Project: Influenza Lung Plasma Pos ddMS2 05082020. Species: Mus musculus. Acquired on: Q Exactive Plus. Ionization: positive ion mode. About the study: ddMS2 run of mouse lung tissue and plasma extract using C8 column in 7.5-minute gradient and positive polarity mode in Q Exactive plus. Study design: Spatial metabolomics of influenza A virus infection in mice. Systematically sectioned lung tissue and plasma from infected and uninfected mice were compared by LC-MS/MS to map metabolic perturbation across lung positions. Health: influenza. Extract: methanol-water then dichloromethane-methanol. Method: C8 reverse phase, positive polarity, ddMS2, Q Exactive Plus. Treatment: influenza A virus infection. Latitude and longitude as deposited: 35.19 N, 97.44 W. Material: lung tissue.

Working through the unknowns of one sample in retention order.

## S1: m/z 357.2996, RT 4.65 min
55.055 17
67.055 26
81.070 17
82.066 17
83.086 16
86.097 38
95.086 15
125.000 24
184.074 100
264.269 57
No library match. No confident formula. By mass alone: 95.086 C7H11+, 86.097 C5H12N+, 83.086 C6H11+, 82.066 C5H8N+, 81.070 C6H9+, 67.055 C5H7+.

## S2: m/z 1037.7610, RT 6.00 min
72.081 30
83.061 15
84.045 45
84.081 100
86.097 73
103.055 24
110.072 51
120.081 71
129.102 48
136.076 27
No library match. No confident formula. By mass alone: 120.081 C8H10N+, 110.072 C5H8N3+, 103.055 C8H7+, 86.097 C5H12N+, 84.081 C5H10N+, 84.045 C4H6NO+, 83.061 C4H7N2+, 72.081 C4H10N+.

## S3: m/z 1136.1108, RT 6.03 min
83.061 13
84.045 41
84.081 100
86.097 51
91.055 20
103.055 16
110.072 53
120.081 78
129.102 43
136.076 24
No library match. No confident formula. By mass alone: 136.076 C8H10NO+, 129.102 C6H13N2O+, 120.081 C8H10N+, 110.072 C5H8N3+, 103.055 C8H7+, 91.055 C7H7+, 86.097 C5H12N+, 84.081 C5H10N+, 84.045 C4H6NO+, 83.061 C4H7N2+.

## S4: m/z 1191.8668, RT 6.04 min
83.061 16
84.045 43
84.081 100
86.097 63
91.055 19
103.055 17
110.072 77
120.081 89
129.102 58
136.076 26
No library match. No confident formula. By mass alone: 136.076 C8H10NO+, 120.081 C8H10N+, 110.072 C5H8N3+, 103.055 C8H7+, 91.055 C7H7+, 86.097 C5H12N+, 84.081 C5H10N+, 84.045 C4H6NO+, 83.061 C4H7N2+.

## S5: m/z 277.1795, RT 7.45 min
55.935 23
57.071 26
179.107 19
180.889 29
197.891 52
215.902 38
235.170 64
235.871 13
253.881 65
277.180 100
Ion formula probably C17H25O3+.

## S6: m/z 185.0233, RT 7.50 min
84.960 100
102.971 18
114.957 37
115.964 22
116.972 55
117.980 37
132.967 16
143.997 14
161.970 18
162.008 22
Likely inorganic or metal-containing ion.
